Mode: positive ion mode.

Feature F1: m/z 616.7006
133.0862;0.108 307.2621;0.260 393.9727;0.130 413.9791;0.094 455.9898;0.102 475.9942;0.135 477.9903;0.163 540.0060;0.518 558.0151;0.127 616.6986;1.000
Low-mass fragments fit 133.0862 C6H13O3+. It comes off at 396 s.

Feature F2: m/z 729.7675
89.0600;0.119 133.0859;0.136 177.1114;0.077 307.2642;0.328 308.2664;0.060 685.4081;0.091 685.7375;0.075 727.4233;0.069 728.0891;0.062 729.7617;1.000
Low-mass fragments fit 133.0859 C6H13O3+, 89.0600 C4H9O2+. It comes off at 385 s.

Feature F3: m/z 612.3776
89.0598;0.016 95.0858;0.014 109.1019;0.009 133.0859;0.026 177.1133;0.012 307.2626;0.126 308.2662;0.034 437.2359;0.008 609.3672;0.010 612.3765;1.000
Low-mass fragments fit 133.0859 C6H13O3+, 95.0858 C7H11+, 89.0598 C4H9O2+. It comes off at 404 s.

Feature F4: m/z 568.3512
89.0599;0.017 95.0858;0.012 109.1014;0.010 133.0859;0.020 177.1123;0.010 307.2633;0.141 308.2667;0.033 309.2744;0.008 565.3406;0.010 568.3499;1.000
Low-mass fragments fit 133.0859 C6H13O3+, 109.1014 C8H13+, 95.0858 C7H11+, 89.0599 C4H9O2+. It comes off at 405 s.

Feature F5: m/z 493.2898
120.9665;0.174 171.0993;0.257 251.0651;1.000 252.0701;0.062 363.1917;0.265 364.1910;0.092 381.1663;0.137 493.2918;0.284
C22H47NaO8P+; most likely C22H47O8P as [M+Na]+. No structure assigned. Estimated probability 0.82. It comes off at 427 s.
Assigned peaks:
- 171.0993 C7H16NaO3+
- 251.0651 C7H17NaO6P+
- 363.1917 C15H33NaO6P+
- 381.1663 C14H31NaO8P+
- 493.2918 C22H47NaO8P+ precursor

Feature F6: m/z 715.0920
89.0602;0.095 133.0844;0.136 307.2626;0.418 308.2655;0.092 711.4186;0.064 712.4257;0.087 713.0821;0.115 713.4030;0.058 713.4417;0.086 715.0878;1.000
Low-mass fragments fit 89.0602 C4H9O2+. It comes off at 382 s.

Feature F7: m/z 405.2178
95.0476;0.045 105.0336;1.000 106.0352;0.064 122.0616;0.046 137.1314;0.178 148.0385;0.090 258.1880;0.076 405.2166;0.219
C25H29N2O3+; most likely C25H28N2O3 as [M+H]+. No structure assigned. This scan alone may not settle the call. Estimated probability 0.82. It comes off at 384 s.
Assigned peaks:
- 105.0336 C7H5O+
- 148.0385 C8H6NO2+
- 405.2166 C25H29N2O3+ precursor

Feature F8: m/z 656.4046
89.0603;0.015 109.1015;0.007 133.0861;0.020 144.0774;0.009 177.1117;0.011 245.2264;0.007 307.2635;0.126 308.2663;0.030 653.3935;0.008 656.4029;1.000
Low-mass fragments fit 133.0861 C6H13O3+, 109.1015 C8H13+, 89.0603 C4H9O2+. It comes off at 403 s.

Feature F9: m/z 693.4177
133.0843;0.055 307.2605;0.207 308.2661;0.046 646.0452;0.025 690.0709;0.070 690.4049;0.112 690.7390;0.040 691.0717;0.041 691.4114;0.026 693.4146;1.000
Unknown. It comes off at 389 s.

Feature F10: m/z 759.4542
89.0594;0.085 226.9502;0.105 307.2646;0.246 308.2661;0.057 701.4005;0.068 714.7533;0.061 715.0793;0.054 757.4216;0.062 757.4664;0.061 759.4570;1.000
Low-mass fragments fit 89.0594 C4H9O2+. It comes off at 388 s.

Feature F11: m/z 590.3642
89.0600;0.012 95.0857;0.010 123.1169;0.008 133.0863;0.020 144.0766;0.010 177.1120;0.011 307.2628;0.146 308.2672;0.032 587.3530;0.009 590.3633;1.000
Low-mass fragments fit 144.0766 C5H10N3O2+, 133.0863 C6H13O3+, 123.1169 C9H15+, 95.0857 C7H11+, 89.0600 C4H9O2+. It comes off at 404 s.

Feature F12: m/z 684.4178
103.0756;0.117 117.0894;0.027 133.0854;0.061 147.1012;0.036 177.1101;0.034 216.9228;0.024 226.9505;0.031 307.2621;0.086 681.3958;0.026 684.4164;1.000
Low-mass fragments fit 103.0756 C5H11O2+. It comes off at 461 s.

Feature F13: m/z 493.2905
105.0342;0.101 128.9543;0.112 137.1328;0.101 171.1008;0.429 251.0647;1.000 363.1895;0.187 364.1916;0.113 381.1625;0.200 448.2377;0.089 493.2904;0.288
C22H47NaO8P+; most likely C22H47O8P as [M+Na]+. No structure assigned. It comes off at 424 s.

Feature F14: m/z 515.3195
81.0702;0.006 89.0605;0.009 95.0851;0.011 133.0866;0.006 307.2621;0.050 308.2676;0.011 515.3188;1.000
Low-mass fragments fit 133.0866 C6H13O3+, 95.0851 C7H11+, 81.0702 C6H9+. It comes off at 472 s.

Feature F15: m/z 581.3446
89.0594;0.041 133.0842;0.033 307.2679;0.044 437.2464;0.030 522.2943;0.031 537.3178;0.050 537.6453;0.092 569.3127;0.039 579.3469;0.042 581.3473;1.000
Best ion formula, uncertain: C33H50NaO7+. This scan alone may not settle the call. It comes off at 451 s.

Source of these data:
Source given for the study: Marine Sediment
Instrument: impact
Method: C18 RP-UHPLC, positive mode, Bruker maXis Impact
Extract: 50% methanol
Material: marine reef sediment
Study: SEED Sediment Samples Dec 2018
Keywords: Marine Sediment, Reef, Soil
MassIVE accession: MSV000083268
